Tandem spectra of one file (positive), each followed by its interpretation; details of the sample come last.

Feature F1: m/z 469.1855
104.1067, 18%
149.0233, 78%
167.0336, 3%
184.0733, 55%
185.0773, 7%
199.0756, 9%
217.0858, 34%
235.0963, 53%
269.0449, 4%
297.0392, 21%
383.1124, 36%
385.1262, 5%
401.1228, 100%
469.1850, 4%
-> The ion at 235.0963 would be the monomer if this is a proton-bound dimer. Mass differences fit C5H8 to 401.1228. By mass alone: 104.1067 C5H14NO+. No confident formula. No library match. RT = 840 s

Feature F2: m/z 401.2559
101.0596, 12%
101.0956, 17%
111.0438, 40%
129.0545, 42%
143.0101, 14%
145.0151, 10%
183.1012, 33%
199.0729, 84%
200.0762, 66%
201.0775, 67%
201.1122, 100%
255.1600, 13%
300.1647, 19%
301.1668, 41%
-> By mass alone: 129.0545 C6H9O3+, 111.0438 C6H7O2+, 101.0596 C5H9O2+. No confident formula. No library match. RT = 854 s

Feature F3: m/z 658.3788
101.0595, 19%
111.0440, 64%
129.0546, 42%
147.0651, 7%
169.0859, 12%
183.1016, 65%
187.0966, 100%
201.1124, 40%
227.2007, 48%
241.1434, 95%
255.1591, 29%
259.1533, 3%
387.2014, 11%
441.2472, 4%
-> Candidate ion formulas, none certain: C33H56NO12+ (score 0.78, explains 97%). Top candidate: [M+NH4]+ of C33H52O12. Under C33H56NO12+: fragment formulas: 387.2014 C19H31O8+, 255.1591 C14H23O4+, 241.1434 C13H21O4+, 227.2007 C14H27O2+, 201.1124 C10H17O4+, 187.0966 C9H15O4+, 183.1016 C10H15O3+, 169.0859 C9H13O3+, 147.0651 C6H11O4+, 129.0546 C6H9O3+, 111.0440 C6H7O2+, 101.0595 C5H9O2+. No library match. RT = 882 s

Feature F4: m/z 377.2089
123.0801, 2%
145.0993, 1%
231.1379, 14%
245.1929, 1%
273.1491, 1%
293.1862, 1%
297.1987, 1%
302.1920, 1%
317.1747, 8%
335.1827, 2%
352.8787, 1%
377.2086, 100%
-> [M+Na]+ of C23H30O3; best candidate, uncertain: etretinate, CCOC(=O)C=C(C)C=CC=C(C)C=Cc1c(C)cc(OC)c(C)c1C. RT = 888 s.
Peak formulas, by exact mass: 377.2086: C23H30NaO3+ precursor; 273.1491: C17H21O3+ (C6H9Na lost); 231.1379: C15H19O2+ (C8H11NaO lost); 123.0801: C8H11O+

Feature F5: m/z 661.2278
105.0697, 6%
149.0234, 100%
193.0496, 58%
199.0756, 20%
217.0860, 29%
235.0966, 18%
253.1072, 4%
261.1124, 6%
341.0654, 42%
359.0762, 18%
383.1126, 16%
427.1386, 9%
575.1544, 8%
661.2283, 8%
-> Ion formula probably C36H37O12+. RT = 900 s.
Candidates for C36H36O12 [M+H]+, with the chance of each: 0.15 CC1(C)COC(=O)c2ccccc2C(=O)OCCOC(=O)c2ccccc2C(=O)OCC(C)(C)COC(=O)c2ccccc2C(=O)OC1 (in silico); 0.85 something else
Peak formulas, by exact mass: 661.2283: C36H37O12+ precursor; 575.1544: C31H27O11+ (C5H10O lost); 427.1386: C23H23O8+; 383.1126: C21H19O7+; 359.0762: C18H15O8+; 341.0654: C18H13O7+; 261.1124: C15H17O4+; 235.0966: C13H15O4+; 217.0860: C13H13O3+; 199.0756: C13H11O2+; 193.0496: C10H9O4+; 149.0234: C8H5O3+; 105.0697: C8H9+

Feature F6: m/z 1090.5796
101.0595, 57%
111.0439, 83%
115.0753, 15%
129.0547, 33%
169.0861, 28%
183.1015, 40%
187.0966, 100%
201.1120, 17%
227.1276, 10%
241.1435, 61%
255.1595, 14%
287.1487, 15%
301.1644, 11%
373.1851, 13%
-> Ion C53H88NO22+, likely [M+NH4]+ of C53H84O22; structure open. This scan alone may not settle the call. RT = 909 s.
Peak formulas, by exact mass: 373.1851: C18H29O8+; 301.1644: C15H25O6+; 287.1487: C14H23O6+; 255.1595: C14H23O4+; 241.1435: C13H21O4+; 227.1276: C12H19O4+; 201.1120: C10H17O4+; 187.0966: C9H15O4+; 183.1015: C10H15O3+; 169.0861: C9H13O3+; 129.0547: C6H9O3+; 115.0753: C6H11O2+; 111.0439: C6H7O2+; 101.0595: C5H9O2+

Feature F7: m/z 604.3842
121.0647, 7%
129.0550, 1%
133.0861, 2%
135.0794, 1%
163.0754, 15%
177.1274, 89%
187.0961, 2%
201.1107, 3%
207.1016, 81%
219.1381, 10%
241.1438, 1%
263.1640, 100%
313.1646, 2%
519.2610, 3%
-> [M+NH4]+ of C34H50O8, probably Cc1cc(CCC(=O)OCCOCCOCCOC(=O)CCc2cc(C)c(O)c(C(C)(C)C)c2)cc(C(C)(C)C)c1O. RT = 915 s.
Candidates for C34H50O8 [M+NH4]+, with the chance of each: 0.82 Cc1cc(CCC(=O)OCCOCCOCCOC(=O)CCc2cc(C)c(O)c(C(C)(C)C)c2)cc(C(C)(C)C)c1O; 0.18 something else
Peak formulas, by exact mass: 263.1640: C16H23O3+ (piece *CCOC(=O)CCc1cc(C)c(O)c(C(C)(C)C)c1); 219.1381: C14H19O2+ (piece *C(=O)CCc1cc(C)c(O)c(C(C)(C)C)c1); 207.1016: C12H15O3+; 177.1274: C12H17O+ (piece *Cc1cc(C)c(O)c(C(C)(C)C)c1); 163.0754: C10H11O2+; 121.0647: C8H9O+

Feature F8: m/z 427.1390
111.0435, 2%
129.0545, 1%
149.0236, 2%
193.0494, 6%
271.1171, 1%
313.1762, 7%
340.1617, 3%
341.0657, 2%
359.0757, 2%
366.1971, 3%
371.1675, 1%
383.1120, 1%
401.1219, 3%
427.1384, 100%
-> Mass differences fit C5H8 to 359.0757. By mass alone: 129.0545 C6H9O3+. No confident formula. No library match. RT = 929 s

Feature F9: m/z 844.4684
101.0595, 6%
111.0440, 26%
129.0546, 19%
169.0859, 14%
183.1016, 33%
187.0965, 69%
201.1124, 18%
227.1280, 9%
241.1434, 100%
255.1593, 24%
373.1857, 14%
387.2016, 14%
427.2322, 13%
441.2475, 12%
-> Ion C42H70NO16+, likely [M+NH4]+ of C42H66O16; structure open. RT = 940 s.
Peak formulas, by exact mass: 441.2475: C23H37O8+; 427.2322: C22H35O8+; 387.2016: C19H31O8+; 373.1857: C18H29O8+; 255.1593: C14H23O4+; 241.1434: C13H21O4+; 227.1280: C12H19O4+; 201.1124: C10H17O4+; 187.0965: C9H15O4+; 183.1016: C10H15O3+; 169.0859: C9H13O3+; 129.0546: C6H9O3+; 111.0440: C6H7O2+; 101.0595: C5H9O2+

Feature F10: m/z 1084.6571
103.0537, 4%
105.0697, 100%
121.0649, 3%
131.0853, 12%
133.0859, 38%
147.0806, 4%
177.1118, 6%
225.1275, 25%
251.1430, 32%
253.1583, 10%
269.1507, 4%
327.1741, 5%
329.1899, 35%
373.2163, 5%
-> By mass alone: 133.0859 C6H13O3+, 131.0853 C10H11+, 105.0697 C8H9+. No confident formula. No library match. RT = 949 s

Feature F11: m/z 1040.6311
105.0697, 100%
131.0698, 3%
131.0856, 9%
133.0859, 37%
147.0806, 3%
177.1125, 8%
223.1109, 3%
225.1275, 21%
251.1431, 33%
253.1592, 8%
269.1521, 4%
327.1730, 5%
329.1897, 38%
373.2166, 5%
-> By mass alone: 133.0859 C6H13O3+, 131.0856 C10H11+, 105.0697 C8H9+. No confident formula. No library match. RT = 950 s

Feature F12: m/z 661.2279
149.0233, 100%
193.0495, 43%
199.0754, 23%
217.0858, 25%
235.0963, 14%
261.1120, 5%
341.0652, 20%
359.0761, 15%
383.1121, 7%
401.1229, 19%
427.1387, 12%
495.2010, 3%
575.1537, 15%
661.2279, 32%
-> Ion formula probably C36H37O12+. RT = 958 s.
Candidates for C36H36O12 [M+H]+, with the chance of each: 0.15 CC1(C)COC(=O)c2ccccc2C(=O)OCCOC(=O)c2ccccc2C(=O)OCC(C)(C)COC(=O)c2ccccc2C(=O)OC1 (in silico); 0.85 something else
Peak formulas, by exact mass: 661.2279: C36H37O12+ precursor; 575.1537: C31H27O11+ (C5H10O lost); 427.1387: C23H23O8+; 401.1229: C21H21O8+; 383.1121: C21H19O7+; 359.0761: C18H15O8+; 341.0652: C18H13O7+; 261.1120: C15H17O4+; 235.0963: C13H15O4+; 217.0858: C13H13O3+; 199.0754: C13H11O2+; 193.0495: C10H9O4+; 149.0233: C8H5O3+

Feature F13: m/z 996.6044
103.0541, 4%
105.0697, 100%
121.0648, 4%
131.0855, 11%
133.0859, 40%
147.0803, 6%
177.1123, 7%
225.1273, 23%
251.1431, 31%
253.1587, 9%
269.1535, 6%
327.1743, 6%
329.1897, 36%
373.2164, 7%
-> By mass alone: 133.0859 C6H13O3+, 131.0855 C10H11+, 105.0697 C8H9+. No confident formula. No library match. RT = 963 s

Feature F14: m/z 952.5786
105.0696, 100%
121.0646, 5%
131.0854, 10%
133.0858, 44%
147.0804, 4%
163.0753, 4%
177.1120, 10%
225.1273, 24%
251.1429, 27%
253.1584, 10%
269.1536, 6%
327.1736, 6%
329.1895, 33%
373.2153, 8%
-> By mass alone: 133.0858 C6H13O3+, 131.0854 C10H11+, 121.0646 C8H9O+, 105.0696 C8H9+. No confident formula. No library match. RT = 975 s

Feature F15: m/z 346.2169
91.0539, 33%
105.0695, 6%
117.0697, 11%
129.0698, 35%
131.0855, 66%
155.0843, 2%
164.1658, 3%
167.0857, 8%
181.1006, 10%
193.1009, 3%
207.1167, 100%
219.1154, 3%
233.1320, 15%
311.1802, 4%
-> Ion formula probably C24H28NO+. RT = 976 s.
Peak formulas, by exact mass: 311.1802: C24H23+ (H2O + NH3 lost); 233.1320: C18H17+ (C6H11NO lost); 207.1167: C16H15+ (C8H13NO lost); 181.1006: C14H13+ (C10H15NO lost); 167.0857: C13H11+ (C11H17NO lost); 131.0855: C10H11+; 129.0698: C10H9+; 117.0697: C9H9+; 105.0695: C8H9+; 91.0539: C7H7+

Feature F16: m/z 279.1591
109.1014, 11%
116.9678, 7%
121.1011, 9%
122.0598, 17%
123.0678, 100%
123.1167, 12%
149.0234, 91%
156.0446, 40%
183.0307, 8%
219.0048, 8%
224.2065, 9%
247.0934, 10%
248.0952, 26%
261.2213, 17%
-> Ion formula probably C16H23O4+. RT = 988 s

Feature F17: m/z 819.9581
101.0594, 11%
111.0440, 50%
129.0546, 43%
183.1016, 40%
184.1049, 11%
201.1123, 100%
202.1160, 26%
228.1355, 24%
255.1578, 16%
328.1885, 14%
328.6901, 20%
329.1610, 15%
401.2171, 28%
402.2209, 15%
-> By mass alone: 129.0546 C6H9O3+, 111.0440 C6H7O2+, 101.0594 C5H9O2+. No confident formula. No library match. RT = 995 s

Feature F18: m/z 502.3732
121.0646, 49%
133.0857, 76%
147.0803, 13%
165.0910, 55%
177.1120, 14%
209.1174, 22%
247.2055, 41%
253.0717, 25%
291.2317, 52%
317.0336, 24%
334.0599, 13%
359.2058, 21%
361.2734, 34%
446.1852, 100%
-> Composition C27H52NO7+; not identified further. Likely class: Phenol ethers. RT = 1002 s.
Candidates for C27H48O7 [M+NH4]+, with the chance of each: 0.41 CCCCCCCCCc1ccc(OCCOCCOCCOCCOCCOCCO)cc1; 0.04 CCCCCCCCCc1ccccc1OCCOCCOCCOCCOCCOCCO; 0.55 something else
Peak formulas, by exact mass: 359.2058: C18H31O7+ (C9H21N lost); 247.2055: C17H27O+; 209.1174: C12H17O3+; 165.0910: C10H13O2+; 147.0803: C10H11O+; 121.0646: C8H9O+

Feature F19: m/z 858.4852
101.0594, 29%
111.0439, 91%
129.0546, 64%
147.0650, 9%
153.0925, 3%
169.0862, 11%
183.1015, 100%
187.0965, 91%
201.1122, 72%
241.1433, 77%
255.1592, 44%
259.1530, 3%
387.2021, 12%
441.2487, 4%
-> By mass alone: 169.0862 C9H13O3+, 129.0546 C6H9O3+, 111.0439 C6H7O2+, 101.0594 C5H9O2+. No confident formula. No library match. RT = 1006 s

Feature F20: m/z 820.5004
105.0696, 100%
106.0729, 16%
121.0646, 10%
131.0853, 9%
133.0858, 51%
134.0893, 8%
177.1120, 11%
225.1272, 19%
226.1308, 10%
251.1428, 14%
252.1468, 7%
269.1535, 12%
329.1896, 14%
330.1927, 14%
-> By mass alone: 133.0858 C6H13O3+, 131.0853 C10H11+, 121.0646 C8H9O+, 105.0696 C8H9+. No confident formula. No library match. RT = 1019 s

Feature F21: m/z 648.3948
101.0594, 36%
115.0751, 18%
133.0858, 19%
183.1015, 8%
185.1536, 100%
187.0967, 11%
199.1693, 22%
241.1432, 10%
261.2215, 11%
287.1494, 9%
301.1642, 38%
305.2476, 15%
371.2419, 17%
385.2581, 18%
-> Ion formula probably C32H58NO12+. RT = 1022 s.
Peak formulas, by exact mass: 385.2581: C21H37O6+; 371.2419: C20H35O6+; 305.2476: C20H33O2+; 301.1642: C15H25O6+; 287.1494: C14H23O6+; 261.2215: C18H29O+; 241.1432: C13H21O4+; 199.1693: C12H23O2+; 187.0967: C9H15O4+; 185.1536: C11H21O2+; 183.1015: C10H15O3+; 133.0858: C6H13O3+; 115.0751: C6H11O2+; 101.0594: C5H9O2+

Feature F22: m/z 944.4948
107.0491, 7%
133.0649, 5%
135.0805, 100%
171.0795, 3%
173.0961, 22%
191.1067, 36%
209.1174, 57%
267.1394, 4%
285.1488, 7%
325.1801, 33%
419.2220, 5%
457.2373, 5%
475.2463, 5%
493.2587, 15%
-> Ion C57H70NO11+, likely [M+NH4]+ of C57H66O11; structure open. RT = 1028 s.
Candidates for C57H66O11 [M+NH4]+, with the chance of each: 0.16 CC(C)(c1ccc(OCC(O)CO)cc1)c1ccc(OCC(O)COc2ccc(C(C)(C)c3ccc(OCC(O)COc4ccc(C(C)(C)c5ccc(OCC6CO6)cc5)cc4)cc3)cc2)cc1 (in silico); 0.84 something else
Peak formulas, by exact mass: 493.2587: C30H37O6+; 475.2463: C30H35O5+; 457.2373: C30H33O4+; 419.2220: C27H31O4+; 325.1801: C21H25O3+; 285.1488: C18H21O3+; 209.1174: C12H17O3+; 191.1067: C12H15O2+; 173.0961: C12H13O+; 135.0805: C9H11O+; 133.0649: C9H9O+; 107.0491: C7H7O+

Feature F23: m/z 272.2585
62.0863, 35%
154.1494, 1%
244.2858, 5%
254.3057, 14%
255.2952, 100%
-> Composition C16H34NO2+; not identified further. Some main peaks are unassigned, so the spectrum may be mixed. RT = 1045 s

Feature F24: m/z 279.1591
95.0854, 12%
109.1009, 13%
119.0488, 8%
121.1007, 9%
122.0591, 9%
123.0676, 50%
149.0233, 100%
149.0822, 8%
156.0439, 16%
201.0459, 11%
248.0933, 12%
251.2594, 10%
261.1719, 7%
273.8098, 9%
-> Tentatively Dibutyl phthalate, CCCCOC(=O)c1ccccc1C(=O)OCCCC or a related isomer (C16H22O4, [M+H]+). RT = 1049 s.
Candidates for C16H22O4 [M+H]+, with the chance of each: 0.22 Dibutyl phthalate, CCCCOC(=O)c1ccccc1C(=O)OCCCC; 0.04 Diisobutyl phthalate, CC(C)COC(=O)c1ccccc1C(=O)OCC(C)C; 0.04 Octyl hydrogen phthalate, CCCCCCCCOC(=O)c1ccccc1C(=O)O; 0.70 something else
Peak formulas, by exact mass: 149.0233: C8H5O3+ (C8H18O lost); 121.1007: C9H13+ (C7H10O4 lost); 119.0488: C8H7O+ (C8H16O3 lost); 109.1009: C8H13+ (C8H10O4 lost); 95.0854: C7H11+ (C9H12O4 lost)

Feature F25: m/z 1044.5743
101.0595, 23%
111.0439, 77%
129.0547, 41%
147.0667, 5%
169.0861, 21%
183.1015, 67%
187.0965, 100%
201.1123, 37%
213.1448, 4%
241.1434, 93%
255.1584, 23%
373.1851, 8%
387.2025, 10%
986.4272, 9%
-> Ion formula probably C52H86NO20+. RT = 1061 s.
Peak formulas, by exact mass: 387.2025: C19H31O8+; 373.1851: C18H29O8+; 255.1584: C14H23O4+; 241.1434: C13H21O4+; 201.1123: C10H17O4+; 187.0965: C9H15O4+; 183.1015: C10H15O3+; 169.0861: C9H13O3+; 129.0547: C6H9O3+; 111.0439: C6H7O2+; 101.0595: C5H9O2+

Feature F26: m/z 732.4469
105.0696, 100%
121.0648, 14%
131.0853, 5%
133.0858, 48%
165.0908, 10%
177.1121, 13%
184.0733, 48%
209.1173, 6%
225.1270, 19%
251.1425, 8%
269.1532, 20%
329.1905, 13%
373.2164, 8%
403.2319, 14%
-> By mass alone: 133.0858 C6H13O3+, 131.0853 C10H11+, 121.0648 C8H9O+, 105.0696 C8H9+. No confident formula. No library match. RT = 1073 s

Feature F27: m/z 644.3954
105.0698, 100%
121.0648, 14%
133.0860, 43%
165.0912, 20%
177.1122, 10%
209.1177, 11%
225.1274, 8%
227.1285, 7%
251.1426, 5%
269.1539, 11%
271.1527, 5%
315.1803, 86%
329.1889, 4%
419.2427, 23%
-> By mass alone: 165.0912 C10H13O2+, 133.0860 C6H13O3+, 121.0648 C8H9O+, 105.0698 C8H9+. Candidate ion formulas, none certain: C40H54NO6+ (score 0.39, explains 91%). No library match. RT = 1104 s

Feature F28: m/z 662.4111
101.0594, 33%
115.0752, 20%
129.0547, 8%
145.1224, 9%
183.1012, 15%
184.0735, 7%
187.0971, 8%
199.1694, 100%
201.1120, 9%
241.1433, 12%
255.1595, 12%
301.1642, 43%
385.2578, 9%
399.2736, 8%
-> Candidate ion formulas, none certain: C33H60NO12+ (score 0.73, explains 93%). Top candidate: [M+NH4]+ of C33H56O12. Under C33H60NO12+: fragments: 399.2736 C22H39O6+, 385.2578 C21H37O6+, 301.1642 C15H25O6+, 255.1595 C14H23O4+, 241.1433 C13H21O4+, 201.1120 C10H17O4+, 199.1694 C12H23O2+, 187.0971 C9H15O4+, 183.1012 C10H15O3+, 145.1224 C8H17O2+, 129.0547 C6H9O3+, 115.0752 C6H11O2+, 101.0594 C5H9O2+. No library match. RT = 1105 s

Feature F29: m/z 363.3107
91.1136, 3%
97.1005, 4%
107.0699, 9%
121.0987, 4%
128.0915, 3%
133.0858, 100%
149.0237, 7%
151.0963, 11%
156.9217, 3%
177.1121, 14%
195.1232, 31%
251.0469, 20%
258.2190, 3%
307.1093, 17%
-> Ion C20H43O5+, likely [M+H]+ of C20H42O5; structure open. RT = 1114 s.
Candidates for C20H42O5 [M+H]+, with the chance of each: 0.30 3,6,9,12-Tetraoxatetracosan-1-ol, CCCCCCCCCCCCOCCOCCOCCOCCO; 0.04 2-[2-[2-[2-(10-methylundecoxy)ethoxy]ethoxy]ethoxy]ethanol, CC(C)CCCCCCCCCOCCOCCOCCOCCO; 0.66 something else
Peak formulas, by exact mass: 195.1232: C8H19O5+ (C12H24 lost); 151.0963: C6H15O4+; 107.0699: C4H11O3+

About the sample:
Organism: Homo sapiens
Mass spectrometer: LTQ Orbitrap Velos
Preparation in this study: MPLEx chloroform/methanol extraction of cells; lipid (organic) phase dried and analysed by LC-MS/MS on an LTQ Orbitrap Velos, HSS T3 column, positive mode.
Sample: treatment: icMERS-CoV infection; method: lipidomics LC-MS/MS, positive mode, HSS T3, LTQ Orbitrap Velos; time: 12 h; material: primary lung fibroblasts
Project: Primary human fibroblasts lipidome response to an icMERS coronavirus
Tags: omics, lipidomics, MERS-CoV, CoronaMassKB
